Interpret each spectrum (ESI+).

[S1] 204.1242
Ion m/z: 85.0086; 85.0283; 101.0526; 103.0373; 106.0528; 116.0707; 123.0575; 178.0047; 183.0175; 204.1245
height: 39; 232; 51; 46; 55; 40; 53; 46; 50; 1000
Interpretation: Best ion formula, uncertain: C9H18NO4+. RT 27 s.

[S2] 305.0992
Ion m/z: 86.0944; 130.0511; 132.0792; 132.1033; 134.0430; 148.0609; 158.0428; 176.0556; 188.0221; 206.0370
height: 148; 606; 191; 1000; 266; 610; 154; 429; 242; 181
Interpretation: The ion is C11H17N2O8+. RT 27 s.

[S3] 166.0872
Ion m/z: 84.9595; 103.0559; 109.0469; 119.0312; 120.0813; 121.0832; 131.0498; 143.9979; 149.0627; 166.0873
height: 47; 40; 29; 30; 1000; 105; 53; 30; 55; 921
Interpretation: [M+H]+ of C9H11NO2; best candidate, uncertain: Phenylalanine, NC(Cc1ccccc1)C(=O)O. A better scan would help confirm this. Confidence 0.56. RT 28 s.
Ranked candidates for C9H11NO2 [M+H]+: 0.56 Phenylalanine, NC(Cc1ccccc1)C(=O)O; 0.44 not listed
Peaks: 120.0813 C8H10N+ loss of CH2O2; 131.0498 C9H7O+ loss of H2O + NH3; 166.0873 C9H12NO2+ (precursor)

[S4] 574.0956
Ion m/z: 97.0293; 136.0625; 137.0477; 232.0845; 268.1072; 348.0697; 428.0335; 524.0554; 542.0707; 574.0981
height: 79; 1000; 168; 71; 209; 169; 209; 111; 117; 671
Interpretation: Tentatively COC1OC(COP(=O)(O)OP(=O)(O)OCC2OC(n3cnc4c(N)ncnc43)C(O)C2O)C(O)C1O or a related isomer (C16H25N5O14P2, [M+H]+). Confidence 0.69. RT 33 s.
Ranked candidates for C16H25N5O14P2 [M+H]+: 0.69 COC1OC(COP(=O)(O)OP(=O)(O)OCC2OC(n3cnc4c(N)ncnc43)C(O)C2O)C(O)C1O; 0.06 CC(OP(=O)(OCC1OC(n2cnc3c(N)ncnc32)C(O)C1O)OP(=O)(O)O)C(O)C(O)C(O)C=O; 0.04 CC1OC(OP(=O)(O)OP(=O)(O)OCC2OC(n3cnc4c(N)ncnc43)C(O)C2O)C(O)C(O)C1O; 0.21 not listed
Peaks: 97.0293 C5H5O2+; 524.0554 C15H20N5O12P2+ loss of CH6O2; 542.0707 C15H22N5O13P2+ loss of CH4O; 574.0981 C16H26N5O14P2+ (precursor)

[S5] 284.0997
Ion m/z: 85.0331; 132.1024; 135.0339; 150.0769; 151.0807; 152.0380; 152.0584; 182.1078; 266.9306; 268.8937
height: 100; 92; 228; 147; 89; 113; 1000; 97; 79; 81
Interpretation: C10H14N5O5+; most likely C10H13N5O5 as [M+H]+. No structure assigned. Likely class: Purine nucleosides. Confidence 0.86. RT 33 s.
Peaks: 152.0584 C7H8N2O2+•

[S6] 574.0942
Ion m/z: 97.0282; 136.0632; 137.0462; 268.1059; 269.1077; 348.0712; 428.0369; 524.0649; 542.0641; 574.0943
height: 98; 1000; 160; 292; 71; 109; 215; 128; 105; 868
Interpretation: C16H26N5O14P2+; most likely C16H25N5O14P2 as [M+H]+. No structure assigned. Likely class: Purine nucleotides. A better scan would help confirm this. Confidence 0.85. RT 34 s.
Ranked candidates for C16H25N5O14P2 [M+H]+: 0.30 Nc1ncnc2c1ncn2C1OC(COP(=O)(O)OP(=O)(O)C2OC(CO)C(O)C(O)C2O)C(O)C1O; 0.07 CC1OC(OP(=O)(O)OP(=O)(O)OCC2OC(n3cnc4c(N)ncnc43)C(O)C2O)C(O)C(O)C1O; 0.07 COC1OC(COP(=O)(O)OP(=O)(O)OCC2OC(n3cnc4c(N)ncnc43)C(O)C2O)C(O)C1O; 0.06 CC(OP(=O)(OCC1OC(n2cnc3c(N)ncnc32)C(O)C1O)OP(=O)(O)O)C(O)C(O)C(O)C=O; 0.50 not listed
Peaks: 97.0282 C5H5O2+; 137.0462 C5H5N4O+; 428.0369 C10H16N5O10P2+ loss of C6H10O4; 574.0943 C16H26N5O14P2+ (precursor)

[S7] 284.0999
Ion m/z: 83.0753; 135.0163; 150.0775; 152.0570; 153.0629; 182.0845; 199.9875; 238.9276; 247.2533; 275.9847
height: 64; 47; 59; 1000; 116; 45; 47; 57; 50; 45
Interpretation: C10H14N5O5+; most likely C10H13N5O5 as [M+H]+. No structure assigned. A better scan would help confirm this. Confidence 0.80. RT 34 s.
Peaks: 150.0775 C6H8N5+ loss of C4H6O5; 152.0570 C5H6N5O+ loss of C5H8O4

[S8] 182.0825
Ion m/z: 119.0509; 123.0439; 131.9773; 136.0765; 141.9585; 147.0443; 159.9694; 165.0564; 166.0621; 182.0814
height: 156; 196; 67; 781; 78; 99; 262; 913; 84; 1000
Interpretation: The ion is C9H12NO3+. A better scan would help confirm this. RT 35 s.

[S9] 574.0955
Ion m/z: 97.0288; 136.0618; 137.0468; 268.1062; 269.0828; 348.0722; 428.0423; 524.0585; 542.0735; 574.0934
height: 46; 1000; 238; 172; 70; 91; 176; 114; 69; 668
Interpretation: C16H26N5O14P2+; most likely C16H25N5O14P2 as [M+H]+. No structure assigned. Likely class: Purine nucleotides. Confidence 0.91. RT 35 s.
Ranked candidates for C16H25N5O14P2 [M+H]+: 0.17 CC1OC(OP(=O)(O)OP(=O)(O)OCC2OC(n3cnc4c(N)ncnc43)C(O)C2O)C(O)C(O)C1O; 0.04 CC(OP(=O)(OCC1OC(n2cnc3c(N)ncnc32)C(O)C1O)OP(=O)(O)O)C(O)C(O)C(O)C=O; 0.79 not listed
Peaks: 97.0288 C5H5O2+; 136.0618 C5H6N5+; 524.0585 C15H20N5O12P2+ loss of CH6O2; 574.0934 C16H26N5O14P2+ (precursor)

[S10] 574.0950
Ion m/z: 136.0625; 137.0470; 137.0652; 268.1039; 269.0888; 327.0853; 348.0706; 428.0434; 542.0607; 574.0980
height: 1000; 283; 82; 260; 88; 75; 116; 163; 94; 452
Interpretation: C16H26N5O14P2+; most likely C16H25N5O14P2 as [M+H]+. No structure assigned. Likely class: Purine nucleotides. A better scan would help confirm this. Confidence 0.85. RT 36 s.
Ranked candidates for C16H25N5O14P2 [M+H]+: 0.30 Nc1ncnc2c1ncn2C1OC(COP(=O)(O)OP(=O)(O)C2OC(CO)C(O)C(O)C2O)C(O)C1O; 0.07 CC1OC(OP(=O)(O)OP(=O)(O)OCC2OC(n3cnc4c(N)ncnc43)C(O)C2O)C(O)C(O)C1O; 0.07 COC1OC(COP(=O)(O)OP(=O)(O)OCC2OC(n3cnc4c(N)ncnc43)C(O)C2O)C(O)C1O; 0.06 CC(OP(=O)(OCC1OC(n2cnc3c(N)ncnc32)C(O)C1O)OP(=O)(O)O)C(O)C(O)C(O)C=O; 0.50 not listed

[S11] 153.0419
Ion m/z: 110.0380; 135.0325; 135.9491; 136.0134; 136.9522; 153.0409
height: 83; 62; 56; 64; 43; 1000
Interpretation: C5H5N4O2+; most likely C5H4N4O2 as [M+H]+. No structure assigned. RT 36 s.

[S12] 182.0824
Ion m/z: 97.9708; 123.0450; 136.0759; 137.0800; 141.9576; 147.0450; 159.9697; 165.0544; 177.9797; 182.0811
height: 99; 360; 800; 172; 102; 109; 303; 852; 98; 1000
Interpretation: Losses from the precursor: NH3 to 165.0544, H2O + NH3 to 147.0450, CH2O2 to 136.0759. Candidate ion formulas, none certain: C9H12NO3+, score 0.84. The first would be C9H11NO3 as [M+H]+. If C9H12NO3+: assigned ions: 165.0544 C9H9O3+, 147.0450 C9H7O2+, 136.0759 C8H10NO+, 123.0450 C7H7O2+. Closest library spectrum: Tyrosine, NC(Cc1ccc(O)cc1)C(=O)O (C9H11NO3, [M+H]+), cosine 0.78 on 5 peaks; too weak to name it. RT 37 s.

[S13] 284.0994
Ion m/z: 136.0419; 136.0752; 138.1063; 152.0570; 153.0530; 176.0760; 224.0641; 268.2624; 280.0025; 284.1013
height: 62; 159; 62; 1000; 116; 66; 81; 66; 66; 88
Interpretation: C10H14N5O5+; most likely C10H13N5O5 as [M+H]+. No structure assigned. Confidence 0.74. RT 38 s.
Peaks: 136.0752 C8H10NO+ loss of C2H4N4O4; 152.0570 C5H6N5O+ loss of C5H8O4; 153.0530 C6H7N3O2+•; 284.1013 C10H14N5O5+ (precursor)

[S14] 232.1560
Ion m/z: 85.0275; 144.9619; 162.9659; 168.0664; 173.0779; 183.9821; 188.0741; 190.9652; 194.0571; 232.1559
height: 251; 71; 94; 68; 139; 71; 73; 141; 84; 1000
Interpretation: The ion is C11H22NO4+. A better scan would help confirm this. RT 40 s.

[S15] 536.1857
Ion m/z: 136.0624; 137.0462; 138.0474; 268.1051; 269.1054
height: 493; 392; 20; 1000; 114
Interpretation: Candidate ion formulas, none certain: C17H35N3O14P+, score 0.09. RT 43 s.

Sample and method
Sample origin: Mus musculus
MS platform: Bruker impact HD (Q-TOF)
Preparation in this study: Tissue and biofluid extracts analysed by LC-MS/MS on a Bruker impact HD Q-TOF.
Sample metadata: treatment: poly(I:C) (maternal immune stimulation); material: maternal brain; time: embryonic day 17.5
Project: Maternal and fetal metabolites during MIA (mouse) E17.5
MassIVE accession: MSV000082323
